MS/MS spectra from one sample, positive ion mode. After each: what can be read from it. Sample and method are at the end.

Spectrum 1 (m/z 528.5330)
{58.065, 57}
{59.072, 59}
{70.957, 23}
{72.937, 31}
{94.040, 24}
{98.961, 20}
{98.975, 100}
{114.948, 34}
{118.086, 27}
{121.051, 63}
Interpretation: Reads as inorganic or metal-containing ion. Retention time: 23.2 min.

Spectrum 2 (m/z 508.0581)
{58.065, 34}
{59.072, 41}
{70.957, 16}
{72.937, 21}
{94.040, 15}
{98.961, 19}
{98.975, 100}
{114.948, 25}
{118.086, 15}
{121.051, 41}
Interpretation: Reads as inorganic or metal-containing ion. Retention time: 23.0 min.

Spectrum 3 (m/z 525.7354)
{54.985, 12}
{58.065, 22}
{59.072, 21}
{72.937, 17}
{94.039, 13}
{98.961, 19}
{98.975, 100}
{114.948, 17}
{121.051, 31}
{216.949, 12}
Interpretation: Reads as inorganic or metal-containing ion. Retention time: 22.8 min.

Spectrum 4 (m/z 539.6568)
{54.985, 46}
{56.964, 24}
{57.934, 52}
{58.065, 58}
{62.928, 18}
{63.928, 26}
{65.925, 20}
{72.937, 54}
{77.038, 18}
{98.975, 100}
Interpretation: Reads as inorganic or metal-containing ion. Retention time: 22.8 min.

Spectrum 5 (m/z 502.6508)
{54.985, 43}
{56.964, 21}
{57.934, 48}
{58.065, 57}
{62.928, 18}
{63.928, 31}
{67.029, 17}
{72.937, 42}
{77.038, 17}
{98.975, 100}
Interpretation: Reads as inorganic or metal-containing ion. Retention time: 22.9 min.

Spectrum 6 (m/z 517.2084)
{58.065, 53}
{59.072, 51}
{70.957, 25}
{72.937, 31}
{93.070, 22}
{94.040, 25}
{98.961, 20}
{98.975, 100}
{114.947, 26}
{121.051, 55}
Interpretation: Fragments with one fitting formula: 94.040 C4H4N3+, 93.070 C7H9+, 58.065 C3H8N+. Retention time: 23.1 min.

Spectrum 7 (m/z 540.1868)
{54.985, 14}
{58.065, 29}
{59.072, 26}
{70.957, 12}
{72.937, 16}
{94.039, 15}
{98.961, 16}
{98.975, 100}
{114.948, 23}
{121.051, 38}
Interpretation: Fragments with one fitting formula: 58.065 C3H8N+. Retention time: 22.9 min.

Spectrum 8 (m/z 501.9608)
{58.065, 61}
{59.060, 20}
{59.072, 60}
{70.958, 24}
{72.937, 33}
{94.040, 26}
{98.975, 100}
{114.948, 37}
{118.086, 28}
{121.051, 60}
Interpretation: Reads as inorganic or metal-containing ion. Retention time: 23.2 min.

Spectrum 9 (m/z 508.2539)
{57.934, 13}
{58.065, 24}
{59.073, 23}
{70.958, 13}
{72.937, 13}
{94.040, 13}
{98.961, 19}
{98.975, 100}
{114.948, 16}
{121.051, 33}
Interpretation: Fragments with one fitting formula: 94.040 C4H4N3+, 58.065 C3H8N+. Retention time: 22.8 min.

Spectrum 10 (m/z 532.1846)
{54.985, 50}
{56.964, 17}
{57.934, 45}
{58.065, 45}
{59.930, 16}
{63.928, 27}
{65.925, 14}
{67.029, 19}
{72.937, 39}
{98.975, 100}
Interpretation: Fragments with one fitting formula: 58.065 C3H8N+. Retention time: 22.8 min.

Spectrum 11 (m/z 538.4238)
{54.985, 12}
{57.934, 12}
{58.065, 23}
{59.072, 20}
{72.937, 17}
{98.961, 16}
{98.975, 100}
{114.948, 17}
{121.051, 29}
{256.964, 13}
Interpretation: Fragments with one fitting formula: 58.065 C3H8N+. Retention time: 22.8 min.

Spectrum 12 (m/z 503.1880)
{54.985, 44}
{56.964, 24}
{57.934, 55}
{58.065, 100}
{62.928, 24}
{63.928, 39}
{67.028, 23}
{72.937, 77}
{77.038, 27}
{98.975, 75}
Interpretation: Unknown. Retention time: 23.1 min.

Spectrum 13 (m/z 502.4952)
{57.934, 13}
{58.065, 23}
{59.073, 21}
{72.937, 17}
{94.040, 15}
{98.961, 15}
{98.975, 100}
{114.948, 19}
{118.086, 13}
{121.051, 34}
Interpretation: Fragments with one fitting formula: 118.086 C5H12NO2+, 94.040 C4H4N3+, 58.065 C3H8N+. Retention time: 22.9 min.

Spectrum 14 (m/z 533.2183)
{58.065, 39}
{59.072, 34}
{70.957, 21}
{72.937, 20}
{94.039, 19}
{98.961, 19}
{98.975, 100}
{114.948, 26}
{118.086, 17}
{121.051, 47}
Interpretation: Fragments with one fitting formula: 118.086 C5H12NO2+, 58.065 C3H8N+. Retention time: 23.0 min.

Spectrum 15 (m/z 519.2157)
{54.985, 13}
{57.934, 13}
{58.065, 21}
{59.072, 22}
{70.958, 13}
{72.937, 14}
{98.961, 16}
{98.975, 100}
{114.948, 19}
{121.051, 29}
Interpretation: Fragments with one fitting formula: 58.065 C3H8N+. Retention time: 22.8 min.

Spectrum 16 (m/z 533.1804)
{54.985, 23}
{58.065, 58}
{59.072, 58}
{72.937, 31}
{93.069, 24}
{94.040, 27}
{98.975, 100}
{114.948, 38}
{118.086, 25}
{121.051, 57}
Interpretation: Fragments with one fitting formula: 118.086 C5H12NO2+, 93.069 C7H9+, 58.065 C3H8N+. Retention time: 23.2 min.

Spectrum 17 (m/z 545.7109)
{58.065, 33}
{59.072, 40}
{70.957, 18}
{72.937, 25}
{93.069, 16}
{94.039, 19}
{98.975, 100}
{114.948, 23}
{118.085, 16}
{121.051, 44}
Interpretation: Reads as inorganic or metal-containing ion. Retention time: 23.0 min.

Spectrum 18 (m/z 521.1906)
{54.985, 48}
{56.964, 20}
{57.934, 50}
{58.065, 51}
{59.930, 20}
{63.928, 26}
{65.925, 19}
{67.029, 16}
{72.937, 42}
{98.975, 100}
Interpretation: Fragments with one fitting formula: 58.065 C3H8N+. Retention time: 22.8 min.

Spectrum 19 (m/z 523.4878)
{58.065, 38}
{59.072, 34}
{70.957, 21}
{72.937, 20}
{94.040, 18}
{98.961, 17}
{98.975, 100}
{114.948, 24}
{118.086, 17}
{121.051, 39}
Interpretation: Fragments with one fitting formula: 118.086 C5H12NO2+, 58.065 C3H8N+. Retention time: 23.0 min.

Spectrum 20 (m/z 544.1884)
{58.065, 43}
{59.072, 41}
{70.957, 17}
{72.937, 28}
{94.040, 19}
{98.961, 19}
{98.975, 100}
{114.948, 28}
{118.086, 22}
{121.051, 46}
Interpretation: Fragments with one fitting formula: 118.086 C5H12NO2+, 94.040 C4H4N3+, 58.065 C3H8N+. Retention time: 23.1 min.

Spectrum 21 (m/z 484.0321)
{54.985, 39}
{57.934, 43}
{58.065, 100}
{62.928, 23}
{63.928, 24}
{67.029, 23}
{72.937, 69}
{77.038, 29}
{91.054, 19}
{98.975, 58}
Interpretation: Fragments with one fitting formula: 91.054 C7H7+, 77.038 C6H5+, 67.029 C3H3N2+, 58.065 C3H8N+. Often a marker: 91.054 (benzyl or tropylium); isomers are possible. Retention time: 23.2 min.

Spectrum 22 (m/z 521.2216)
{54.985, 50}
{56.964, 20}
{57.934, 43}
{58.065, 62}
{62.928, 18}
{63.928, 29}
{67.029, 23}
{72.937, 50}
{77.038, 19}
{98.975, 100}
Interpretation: Fragments with one fitting formula: 67.029 C3H3N2+, 58.065 C3H8N+. Retention time: 22.9 min.

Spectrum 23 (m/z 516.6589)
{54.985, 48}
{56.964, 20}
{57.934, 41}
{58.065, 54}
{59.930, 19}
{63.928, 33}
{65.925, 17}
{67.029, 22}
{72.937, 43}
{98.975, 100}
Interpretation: Reads as inorganic or metal-containing ion. Retention time: 22.9 min.

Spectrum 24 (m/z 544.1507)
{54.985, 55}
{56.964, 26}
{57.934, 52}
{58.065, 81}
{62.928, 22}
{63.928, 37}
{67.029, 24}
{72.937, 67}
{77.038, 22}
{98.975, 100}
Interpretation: Fragments with one fitting formula: 58.065 C3H8N+. Retention time: 23.0 min.

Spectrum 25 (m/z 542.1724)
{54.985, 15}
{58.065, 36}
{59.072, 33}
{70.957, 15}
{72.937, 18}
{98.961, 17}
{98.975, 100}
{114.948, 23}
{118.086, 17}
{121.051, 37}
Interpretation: Fragments with one fitting formula: 118.086 C5H12NO2+, 58.065 C3H8N+. Retention time: 23.0 min.

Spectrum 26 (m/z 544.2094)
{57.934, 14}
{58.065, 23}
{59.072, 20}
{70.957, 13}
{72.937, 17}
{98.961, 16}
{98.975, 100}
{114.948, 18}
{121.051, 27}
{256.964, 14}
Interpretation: Fragments with one fitting formula: 58.065 C3H8N+. Retention time: 22.8 min.

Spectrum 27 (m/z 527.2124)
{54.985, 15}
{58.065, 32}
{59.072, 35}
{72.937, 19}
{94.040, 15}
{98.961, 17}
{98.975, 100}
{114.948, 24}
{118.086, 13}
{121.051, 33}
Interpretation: Fragments with one fitting formula: 118.086 C5H12NO2+, 94.040 C4H4N3+, 58.065 C3H8N+. Retention time: 23.0 min.

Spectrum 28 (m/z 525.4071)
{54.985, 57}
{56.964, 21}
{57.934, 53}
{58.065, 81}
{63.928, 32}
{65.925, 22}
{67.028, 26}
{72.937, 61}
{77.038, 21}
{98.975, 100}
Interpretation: Fragments with one fitting formula: 77.038 C6H5+, 58.065 C3H8N+. Retention time: 23.0 min.

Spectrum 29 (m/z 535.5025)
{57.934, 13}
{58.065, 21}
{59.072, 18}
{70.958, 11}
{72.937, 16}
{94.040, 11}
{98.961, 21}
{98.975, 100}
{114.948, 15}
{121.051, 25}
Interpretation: Reads as inorganic or metal-containing ion. Retention time: 22.8 min.

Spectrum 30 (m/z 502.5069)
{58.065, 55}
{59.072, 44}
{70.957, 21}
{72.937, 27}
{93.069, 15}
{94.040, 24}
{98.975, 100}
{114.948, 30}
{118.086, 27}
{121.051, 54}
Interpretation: Reads as inorganic or metal-containing ion. Retention time: 23.1 min.

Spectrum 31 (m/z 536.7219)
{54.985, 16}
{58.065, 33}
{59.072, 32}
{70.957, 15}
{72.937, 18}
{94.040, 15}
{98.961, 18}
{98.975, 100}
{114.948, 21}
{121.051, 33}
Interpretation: Fragments with one fitting formula: 94.040 C4H4N3+. Retention time: 22.9 min.

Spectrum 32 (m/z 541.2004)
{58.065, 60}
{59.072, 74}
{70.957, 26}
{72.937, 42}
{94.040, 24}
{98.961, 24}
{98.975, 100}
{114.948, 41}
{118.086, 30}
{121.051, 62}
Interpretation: Fragments with one fitting formula: 118.086 C5H12NO2+, 94.040 C4H4N3+, 58.065 C3H8N+. Retention time: 23.2 min.

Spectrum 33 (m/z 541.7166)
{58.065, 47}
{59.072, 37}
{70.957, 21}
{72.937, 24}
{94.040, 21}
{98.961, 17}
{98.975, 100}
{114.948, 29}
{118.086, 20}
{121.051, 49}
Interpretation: Reads as inorganic or metal-containing ion. Retention time: 23.1 min.

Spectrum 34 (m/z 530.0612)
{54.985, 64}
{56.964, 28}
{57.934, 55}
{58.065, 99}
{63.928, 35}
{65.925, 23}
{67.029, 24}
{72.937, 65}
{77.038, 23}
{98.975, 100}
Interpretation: Reads as inorganic or metal-containing ion. Retention time: 23.1 min.

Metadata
Source given for the study: Water
Preparation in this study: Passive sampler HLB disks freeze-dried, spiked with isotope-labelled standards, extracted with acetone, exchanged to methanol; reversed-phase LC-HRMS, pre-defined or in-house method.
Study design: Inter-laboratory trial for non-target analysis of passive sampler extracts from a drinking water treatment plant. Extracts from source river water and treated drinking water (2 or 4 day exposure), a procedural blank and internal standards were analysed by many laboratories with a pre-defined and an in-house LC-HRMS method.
Material: drinking water passive sampler extract
Method: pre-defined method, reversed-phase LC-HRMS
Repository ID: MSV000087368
